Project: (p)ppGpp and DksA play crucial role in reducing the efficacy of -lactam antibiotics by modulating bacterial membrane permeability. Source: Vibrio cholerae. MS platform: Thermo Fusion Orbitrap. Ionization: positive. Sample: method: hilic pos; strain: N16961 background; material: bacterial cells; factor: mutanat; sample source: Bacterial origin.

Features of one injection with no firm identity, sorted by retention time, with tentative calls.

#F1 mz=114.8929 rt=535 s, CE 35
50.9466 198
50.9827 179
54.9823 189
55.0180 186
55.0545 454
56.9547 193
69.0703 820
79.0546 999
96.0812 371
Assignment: No annotation. The spectrum may be mixed.

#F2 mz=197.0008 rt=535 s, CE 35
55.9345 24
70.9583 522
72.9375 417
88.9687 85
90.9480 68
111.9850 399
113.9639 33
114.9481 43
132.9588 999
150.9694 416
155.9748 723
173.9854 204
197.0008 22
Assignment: Likely inorganic or metal-containing ion.

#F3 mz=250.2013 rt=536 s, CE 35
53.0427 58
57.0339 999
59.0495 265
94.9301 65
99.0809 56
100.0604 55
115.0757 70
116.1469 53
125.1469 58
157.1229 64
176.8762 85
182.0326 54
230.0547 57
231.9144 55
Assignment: Ion C12H28NO4+, likely [M+NH4]+ of C12H24O4; structure open. This scan alone may not settle the call.
Chance of each structure for C12H24O4 [M+NH4]+: C=CCOCC(C)OCC(C)OCC(C)O (31%) | 2-[2-(2-prop-2-enoxypropoxy)propoxy]propan-1-ol, C=CCOC(C)COC(C)COC(C)CO (7%) | other (62%)
Assigned peaks: m/z 57.0339 C3H5O+ loss of C9H23NO3 | m/z 59.0495 C3H7O+ loss of C9H21NO3 | m/z 99.0809 C6H11O+ loss of C6H17NO3 | m/z 115.0757 C6H11O2+ loss of C6H17NO2 | m/z 157.1229 C9H17O2+ loss of C3H11NO2

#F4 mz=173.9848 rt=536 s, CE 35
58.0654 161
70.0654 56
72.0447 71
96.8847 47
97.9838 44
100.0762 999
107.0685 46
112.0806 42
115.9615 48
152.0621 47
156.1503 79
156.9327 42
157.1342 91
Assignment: Unknown. The spectrum may be mixed.

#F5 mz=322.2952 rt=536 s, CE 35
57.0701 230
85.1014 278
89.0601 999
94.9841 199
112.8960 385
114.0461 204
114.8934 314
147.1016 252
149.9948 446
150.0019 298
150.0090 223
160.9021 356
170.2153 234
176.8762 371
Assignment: Not annotated.

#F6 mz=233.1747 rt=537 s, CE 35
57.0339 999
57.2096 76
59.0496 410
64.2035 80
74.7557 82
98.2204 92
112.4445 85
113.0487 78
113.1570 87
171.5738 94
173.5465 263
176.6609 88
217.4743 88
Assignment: Composition C12H25O4+; not identified further.
Chance of each structure: 3-[3-(3-prop-2-enoxypropoxy)propoxy]propan-1-ol, C=CCOCCCOCCCOCCCO as [M+H]+ (5%) | Tetrapropylene glycol, CC(O)COC(C)COC(C)COC(C)CO as [M+H-H2O]+ (5%) | other (90%)
Assigned peaks: m/z 57.0339 C3H5O+ loss of C9H20O3 | m/z 59.0496 C3H7O+ loss of C9H18O3

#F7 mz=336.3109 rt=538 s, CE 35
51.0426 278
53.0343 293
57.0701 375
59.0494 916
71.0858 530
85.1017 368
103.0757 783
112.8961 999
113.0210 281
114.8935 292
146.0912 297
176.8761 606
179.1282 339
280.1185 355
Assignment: Tentative composition C18H42NO4+. This scan alone may not settle the call. Much of the strong signal is not assigned to this ion.

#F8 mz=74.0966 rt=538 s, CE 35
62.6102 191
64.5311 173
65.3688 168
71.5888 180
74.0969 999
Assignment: Tentative composition C4H12N+. This scan alone may not settle the call.

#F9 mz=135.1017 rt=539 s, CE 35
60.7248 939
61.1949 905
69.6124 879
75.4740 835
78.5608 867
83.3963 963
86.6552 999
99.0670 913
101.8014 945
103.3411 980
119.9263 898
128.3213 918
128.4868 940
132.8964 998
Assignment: Ion C6H15O3+, likely [M+H]+ of C6H14O3; structure open. Much of the strong signal is not assigned to this ion.

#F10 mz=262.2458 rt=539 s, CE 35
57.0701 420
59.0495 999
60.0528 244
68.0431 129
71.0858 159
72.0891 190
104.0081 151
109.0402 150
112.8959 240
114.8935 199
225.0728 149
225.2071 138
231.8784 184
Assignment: Composition C15H33O3+; not identified further. What was isolated is the M+1 isotope of that ion.

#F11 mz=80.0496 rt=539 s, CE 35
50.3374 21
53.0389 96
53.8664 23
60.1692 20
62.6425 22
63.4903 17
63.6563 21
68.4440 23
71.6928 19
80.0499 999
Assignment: Composition C5H6N+; not identified further. This scan alone may not settle the call.

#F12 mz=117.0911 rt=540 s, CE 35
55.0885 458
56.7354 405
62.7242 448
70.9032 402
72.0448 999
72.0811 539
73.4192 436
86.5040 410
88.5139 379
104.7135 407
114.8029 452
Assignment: Ion C6H13O2+, likely [M+H]+ of C6H12O2; structure open. Much of the strong signal is not assigned to this ion.

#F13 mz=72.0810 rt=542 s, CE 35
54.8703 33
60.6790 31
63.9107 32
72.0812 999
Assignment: Composition C4H10N+; not identified further. May be an in-source fragment.

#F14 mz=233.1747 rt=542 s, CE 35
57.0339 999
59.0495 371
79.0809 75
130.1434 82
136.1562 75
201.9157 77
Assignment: Tentative composition C12H25O4+.
Chance of each structure: 3-[3-(3-prop-2-enoxypropoxy)propoxy]propan-1-ol, C=CCOCCCOCCCOCCCO as [M+H]+ (5%) | Tetrapropylene glycol, CC(O)COC(C)COC(C)COC(C)CO as [M+H-H2O]+ (5%) | CC=COC(C)COCC(C)OCC(C)O as [M+H]+ (in silico) (5%) | other (85%)
Assigned peaks: m/z 57.0339 C3H5O+ loss of C9H20O3 | m/z 59.0495 C3H7O+ loss of C9H18O3

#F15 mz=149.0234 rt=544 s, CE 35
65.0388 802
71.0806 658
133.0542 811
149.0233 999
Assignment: Tentative composition C8H5O3+.

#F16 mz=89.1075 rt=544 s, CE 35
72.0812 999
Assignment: Ion C4H13N2+, likely [M+H]+ of C4H12N2; structure open. This scan alone may not settle the call.
Chance of each structure for C4H12N2 [M+H]+: Putrescine, NCCCCN (33%) | 1,1-Dimethylethylenediamine, CN(C)CCN (4%) | N-Ethylethylenediamine, CCNCCN (4%) | other (59%)
Assigned peaks: m/z 72.0812 C4H10N+ loss of NH3

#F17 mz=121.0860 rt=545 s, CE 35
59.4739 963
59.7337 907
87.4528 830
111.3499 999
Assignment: Tentative composition C5H13O3+. This scan alone may not settle the call. Much of the strong signal is not assigned to this ion.

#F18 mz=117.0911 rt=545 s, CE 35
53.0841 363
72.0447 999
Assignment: Composition C6H13O2+; not identified further. This scan alone may not settle the call. Much of the strong signal is not assigned to this ion.

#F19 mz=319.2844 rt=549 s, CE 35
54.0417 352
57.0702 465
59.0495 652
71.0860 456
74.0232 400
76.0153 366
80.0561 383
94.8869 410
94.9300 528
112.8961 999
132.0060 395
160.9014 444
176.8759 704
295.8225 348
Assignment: Tentative composition C18H39O4+. This ion alone may not settle the call. Much of the strong signal is not assigned to this ion.

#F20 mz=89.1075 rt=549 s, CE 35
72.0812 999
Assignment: Ion C4H13N2+, likely [M+H]+ of C4H12N2; structure open.
Chance of each structure for C4H12N2 [M+H]+: Putrescine, NCCCCN (37%) | 1,1-Dimethylethylenediamine, CN(C)CCN (5%) | N-Ethylethylenediamine, CCNCCN (4%) | other (54%)
Assigned peaks: m/z 72.0812 C4H10N+ loss of NH3

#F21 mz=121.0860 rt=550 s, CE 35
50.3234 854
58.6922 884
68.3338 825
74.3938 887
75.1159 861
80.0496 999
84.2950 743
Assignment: Composition C5H13O3+; not identified further. This scan alone may not settle the call. Much of the strong signal is not assigned to this ion.

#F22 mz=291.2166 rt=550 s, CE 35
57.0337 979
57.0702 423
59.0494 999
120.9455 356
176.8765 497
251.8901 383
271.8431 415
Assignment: Tentative composition C15H31O5+.
Chance of each structure for C15H30O5 [M+H]+: C=CCOCC(C)OCC(C)OCC(C)OCC(C)O (14%) | other (86%)
Assigned peaks: m/z 57.0337 C3H5O+ | m/z 57.0702 C4H9+ | m/z 59.0494 C3H7O+

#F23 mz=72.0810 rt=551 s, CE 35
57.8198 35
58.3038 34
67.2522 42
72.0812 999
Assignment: Composition C4H10N+; not identified further. May be an in-source fragment.

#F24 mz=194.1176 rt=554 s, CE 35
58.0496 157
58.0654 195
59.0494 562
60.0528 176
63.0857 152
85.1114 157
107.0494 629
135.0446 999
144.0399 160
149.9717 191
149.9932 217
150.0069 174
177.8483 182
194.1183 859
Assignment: Composition C11H16NO2+; not identified further. This scan alone may not settle the call.
Chance of each structure for C11H16NO2 [M]+: (4-carboxyphenyl)methyl-trimethylazanium, C[N+](C)(C)Cc1ccc(C(=O)O)cc1 (41%) | other (59%)
Assigned peaks: m/z 58.0654 C3H8N+ loss of C8H8O2 | m/z 59.0494 C3H7O+ loss of C8H9NO | m/z 107.0494 C7H7O+ loss of C4H9NO | m/z 135.0446 C8H7O2+ loss of C3H9N | m/z 194.1183 precursor

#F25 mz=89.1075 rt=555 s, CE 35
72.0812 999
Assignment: Ion C4H13N2+, likely [M+H]+ of C4H12N2; structure open. This scan alone may not settle the call.
Chance of each structure for C4H12N2 [M+H]+: Putrescine, NCCCCN (33%) | 1,1-Dimethylethylenediamine, CN(C)CCN (4%) | N-Ethylethylenediamine, CCNCCN (3%) | other (60%)
Assigned peaks: m/z 72.0812 C4H10N+ loss of NH3

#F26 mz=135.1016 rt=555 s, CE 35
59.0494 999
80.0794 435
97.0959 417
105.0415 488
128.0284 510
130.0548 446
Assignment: Ion C6H15O3+, likely [M+H]+ of C6H14O3; structure open. Much of the strong signal is not assigned to this ion.

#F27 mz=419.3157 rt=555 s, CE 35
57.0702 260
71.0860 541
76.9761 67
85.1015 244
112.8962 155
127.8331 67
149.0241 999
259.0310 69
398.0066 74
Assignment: Ranked ion formulas (unconfirmed): C26H43O4+ (score 0.77, explains 65%). Under C26H43O4+: assigned ions: 149.0241 C8H5O3+, 85.1015 C6H13+, 71.0860 C5H11+, 57.0702 C4H9+. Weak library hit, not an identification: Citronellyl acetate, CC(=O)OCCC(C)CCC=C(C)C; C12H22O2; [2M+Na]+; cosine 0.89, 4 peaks.

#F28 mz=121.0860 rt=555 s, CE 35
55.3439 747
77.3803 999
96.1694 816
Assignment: Tentative composition C5H13O3+. This scan alone may not settle the call. Much of the strong signal is not assigned to this ion.

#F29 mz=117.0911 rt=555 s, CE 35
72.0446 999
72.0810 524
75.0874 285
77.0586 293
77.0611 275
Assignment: Tentative composition C6H13O2+. May be an in-source fragment. Much of the strong signal is not assigned to this ion.
